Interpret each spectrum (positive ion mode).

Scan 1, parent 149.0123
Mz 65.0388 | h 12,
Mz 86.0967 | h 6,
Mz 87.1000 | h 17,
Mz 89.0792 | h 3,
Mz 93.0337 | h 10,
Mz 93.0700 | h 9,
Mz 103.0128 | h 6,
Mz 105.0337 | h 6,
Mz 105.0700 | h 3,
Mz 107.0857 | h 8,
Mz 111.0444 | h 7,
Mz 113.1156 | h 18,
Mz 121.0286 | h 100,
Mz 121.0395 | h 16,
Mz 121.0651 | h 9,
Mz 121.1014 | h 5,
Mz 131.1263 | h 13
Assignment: Unknown. Retention 2.0 min.

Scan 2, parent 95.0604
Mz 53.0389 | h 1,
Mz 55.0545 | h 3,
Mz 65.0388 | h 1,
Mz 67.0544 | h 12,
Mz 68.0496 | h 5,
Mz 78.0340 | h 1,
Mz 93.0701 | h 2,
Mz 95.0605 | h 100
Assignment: Ion C5H7N2+, likely [M+H]+ of C5H6N2; structure open. Retention 2.1 min.

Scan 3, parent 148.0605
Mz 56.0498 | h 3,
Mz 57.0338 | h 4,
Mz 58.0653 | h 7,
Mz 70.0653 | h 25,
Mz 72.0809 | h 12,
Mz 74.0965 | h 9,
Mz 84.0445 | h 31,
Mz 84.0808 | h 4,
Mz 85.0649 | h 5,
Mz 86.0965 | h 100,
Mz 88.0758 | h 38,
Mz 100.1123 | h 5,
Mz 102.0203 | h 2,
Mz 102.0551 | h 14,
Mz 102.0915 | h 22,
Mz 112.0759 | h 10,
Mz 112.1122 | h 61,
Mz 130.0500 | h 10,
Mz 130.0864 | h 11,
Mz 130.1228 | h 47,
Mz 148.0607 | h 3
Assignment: Ion formula C5H10NO4+; adduct and structure open. Retention 2.0 min.

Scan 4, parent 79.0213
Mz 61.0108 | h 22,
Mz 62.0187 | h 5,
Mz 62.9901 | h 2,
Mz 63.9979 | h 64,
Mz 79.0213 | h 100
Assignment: C2H6OS, seen as [M+H]+; assigned to Dimethyl sulfoxide, C[S+](C)[O-]. Estimated probability 0.90. Retention 2.0 min.
Chance of each structure for C2H6OS [M+H]+: Dimethyl sulfoxide, C[S+](C)[O-], p=90% | not listed, p=10%
Fragment ions: m/z 61.0108 C2H5S+ (H2O lost) | m/z 79.0213 C2H7OS+ precursor

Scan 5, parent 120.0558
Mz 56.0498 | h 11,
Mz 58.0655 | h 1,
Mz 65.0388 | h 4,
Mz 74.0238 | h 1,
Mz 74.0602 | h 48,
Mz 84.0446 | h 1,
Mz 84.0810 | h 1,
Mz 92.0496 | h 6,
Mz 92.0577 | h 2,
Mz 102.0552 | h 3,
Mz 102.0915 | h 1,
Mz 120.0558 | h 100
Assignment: Ion formula C6H6N3+; adduct and structure open. Retention 2.0 min.

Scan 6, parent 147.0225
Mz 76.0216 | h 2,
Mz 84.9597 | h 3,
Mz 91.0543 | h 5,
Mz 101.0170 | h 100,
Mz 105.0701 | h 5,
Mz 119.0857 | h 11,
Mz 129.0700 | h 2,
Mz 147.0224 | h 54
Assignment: Tentatively 2-Aminothiazoline-4-carboxylic acid, NC1=NC(C(=O)O)CS1 (C4H6N2O2S, [M+H]+). Class: Carboxylic acids and derivatives. Estimated probability 0.60. Retention 2.1 min.
Chance of each structure for C4H6N2O2S [M+H]+: 2-Aminothiazoline-4-carboxylic acid, NC1=NC(C(=O)O)CS1, p=60% | 2-sulfanylideneimidazolidine-4-carboxylic acid, O=C(O)C1CNC(=S)N1, p=7% | 2-amino-3-isothiocyanatopropanoic acid, NC(CN=C=S)C(=O)O, p=4% | not listed, p=29%
Fragment ions: m/z 101.0170 C3H5N2S+ (CH2O2 lost) | m/z 147.0224 C4H7N2O2S+ precursor

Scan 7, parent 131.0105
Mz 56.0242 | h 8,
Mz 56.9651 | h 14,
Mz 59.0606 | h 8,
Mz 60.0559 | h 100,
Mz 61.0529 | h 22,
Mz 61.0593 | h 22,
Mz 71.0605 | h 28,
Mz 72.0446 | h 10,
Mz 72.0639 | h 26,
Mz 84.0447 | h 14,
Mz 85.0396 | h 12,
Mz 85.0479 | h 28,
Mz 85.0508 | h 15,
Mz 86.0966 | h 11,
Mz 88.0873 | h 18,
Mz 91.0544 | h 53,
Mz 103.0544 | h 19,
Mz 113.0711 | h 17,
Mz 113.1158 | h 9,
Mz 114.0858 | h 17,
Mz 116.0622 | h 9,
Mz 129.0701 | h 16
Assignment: No annotation. Retention 2.0 min.

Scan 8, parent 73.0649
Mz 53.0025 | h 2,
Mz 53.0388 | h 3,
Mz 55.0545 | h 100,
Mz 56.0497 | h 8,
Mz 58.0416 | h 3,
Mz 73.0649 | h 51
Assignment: Ion C4H9O+, likely [M+H]+ of C4H8O; structure open. Class: Organooxygen compounds. Estimated probability 0.95. Retention 2.1 min.
Chance of each structure for C4H8O [M+H]+: 2-methylpropanal, CC(C)C=O, p=15% | Butanone, CCC(C)=O, p=15% | Butanal, CCCC=O, p=14% | not listed, p=56%
Fragment ions: m/z 55.0545 C4H7+ (H2O lost) | m/z 73.0649 C4H9O+ precursor

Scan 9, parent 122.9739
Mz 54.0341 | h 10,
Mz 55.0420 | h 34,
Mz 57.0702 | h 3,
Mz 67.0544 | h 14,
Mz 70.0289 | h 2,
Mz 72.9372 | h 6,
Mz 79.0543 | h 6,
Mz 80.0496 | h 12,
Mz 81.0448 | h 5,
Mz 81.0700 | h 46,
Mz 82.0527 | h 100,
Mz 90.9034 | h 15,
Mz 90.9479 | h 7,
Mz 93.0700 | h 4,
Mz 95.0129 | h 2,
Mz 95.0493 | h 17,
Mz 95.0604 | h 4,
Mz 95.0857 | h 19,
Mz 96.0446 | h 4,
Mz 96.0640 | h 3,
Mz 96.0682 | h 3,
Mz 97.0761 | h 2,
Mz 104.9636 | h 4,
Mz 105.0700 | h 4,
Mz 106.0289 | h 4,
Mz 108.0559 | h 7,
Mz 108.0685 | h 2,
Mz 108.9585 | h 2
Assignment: Unassigned. Retention 2.1 min.

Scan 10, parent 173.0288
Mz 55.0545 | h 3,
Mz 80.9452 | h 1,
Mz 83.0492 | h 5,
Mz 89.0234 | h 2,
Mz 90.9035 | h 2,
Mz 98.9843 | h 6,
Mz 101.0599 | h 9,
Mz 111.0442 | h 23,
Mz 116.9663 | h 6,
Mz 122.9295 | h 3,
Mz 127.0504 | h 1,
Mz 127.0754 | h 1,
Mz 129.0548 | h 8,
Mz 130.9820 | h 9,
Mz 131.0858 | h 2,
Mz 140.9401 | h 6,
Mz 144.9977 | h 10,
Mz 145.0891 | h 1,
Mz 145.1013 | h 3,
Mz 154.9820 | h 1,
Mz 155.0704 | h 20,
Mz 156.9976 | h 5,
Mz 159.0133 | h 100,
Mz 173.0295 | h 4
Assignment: Fragments with one fitting formula: 111.0442 C6H7O2+, 101.0599 C5H9O2+. Retention 2.1 min.

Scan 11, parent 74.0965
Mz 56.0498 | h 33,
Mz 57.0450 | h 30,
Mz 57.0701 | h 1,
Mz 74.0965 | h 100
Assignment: Ion formula C4H12N+; adduct and structure open. Retention 2.0 min.

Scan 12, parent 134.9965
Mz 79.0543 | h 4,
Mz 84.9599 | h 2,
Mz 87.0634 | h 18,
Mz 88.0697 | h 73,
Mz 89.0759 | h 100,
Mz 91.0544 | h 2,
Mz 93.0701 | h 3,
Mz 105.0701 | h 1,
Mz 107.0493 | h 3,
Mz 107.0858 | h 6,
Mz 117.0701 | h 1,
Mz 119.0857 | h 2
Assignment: Likely inorganic or metal-containing ion. This scan alone may not settle the call. Estimated probability 0.78. Retention 2.0 min.

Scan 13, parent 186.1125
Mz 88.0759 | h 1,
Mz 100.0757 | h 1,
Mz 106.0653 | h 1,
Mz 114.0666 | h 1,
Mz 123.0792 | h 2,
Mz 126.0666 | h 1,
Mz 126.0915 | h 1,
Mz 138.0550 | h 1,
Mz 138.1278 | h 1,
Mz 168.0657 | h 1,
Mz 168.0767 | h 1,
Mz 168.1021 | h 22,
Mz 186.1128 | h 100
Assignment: Tentatively Ecgonine, CN1C2CCC1C(C(=O)O)C(O)C2 or a related isomer (C9H15NO3, [M+H]+). Estimated probability 0.65. Retention 2.1 min.
Chance of each structure for C9H15NO3 [M+H]+: Ecgonine, CN1C2CCC1C(C(=O)O)C(O)C2, p=43% | not listed, p=57%
Fragment ions: m/z 106.0653 C7H8N+ (C2H8O3 lost) | m/z 126.0915 C7H12NO+ (C2H4O2 lost) | m/z 138.0550 C7H8NO2+ (C2H8O lost) | m/z 168.1021 C9H14NO2+ (H2O lost) | m/z 186.1128 C9H16NO3+ precursor

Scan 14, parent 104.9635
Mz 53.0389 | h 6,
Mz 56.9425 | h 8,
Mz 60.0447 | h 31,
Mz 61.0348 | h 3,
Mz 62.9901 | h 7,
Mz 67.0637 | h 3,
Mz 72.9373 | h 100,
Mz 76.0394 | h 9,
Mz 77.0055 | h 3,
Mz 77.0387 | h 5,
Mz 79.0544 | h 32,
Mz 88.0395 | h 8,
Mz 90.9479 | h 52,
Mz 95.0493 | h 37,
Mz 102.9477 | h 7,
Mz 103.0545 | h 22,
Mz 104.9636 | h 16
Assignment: Probably not a sample metabolite as such: iron adduct ion, FeCH5O2+. Estimated probability 0.97. Retention 2.1 min.

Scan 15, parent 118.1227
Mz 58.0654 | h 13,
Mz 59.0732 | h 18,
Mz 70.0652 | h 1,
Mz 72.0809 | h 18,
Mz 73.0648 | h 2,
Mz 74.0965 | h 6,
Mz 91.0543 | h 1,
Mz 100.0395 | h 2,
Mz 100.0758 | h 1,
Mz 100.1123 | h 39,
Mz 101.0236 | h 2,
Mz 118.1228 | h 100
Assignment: [M+H]+ of C6H15NO, probably N,N-Diethylethanolamine, CCN(CC)CCO. Class: Organonitrogen compounds. Estimated probability 0.83. Retention 2.1 min.
Chance of each structure for C6H15NO [M+H]+: N,N-Diethylethanolamine, CCN(CC)CCO, p=83% | not listed, p=17%
Fragment ions: m/z 58.0654 C3H8N+ (C3H8O lost) | m/z 72.0809 C4H10N+ (C2H6O lost) | m/z 73.0648 C4H9O+ (C2H7N lost) | m/z 74.0965 C4H12N+ (C2H4O lost) | m/z 100.1123 C6H14N+ (H2O lost) | m/z 118.1228 C6H16NO+ precursor

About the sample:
MS platform: Q Exactive HF
Material: river surface water
Method: LC-HRMS Q Exactive HF, positive mode
Setting: river, Luxembourg monitoring
Extract: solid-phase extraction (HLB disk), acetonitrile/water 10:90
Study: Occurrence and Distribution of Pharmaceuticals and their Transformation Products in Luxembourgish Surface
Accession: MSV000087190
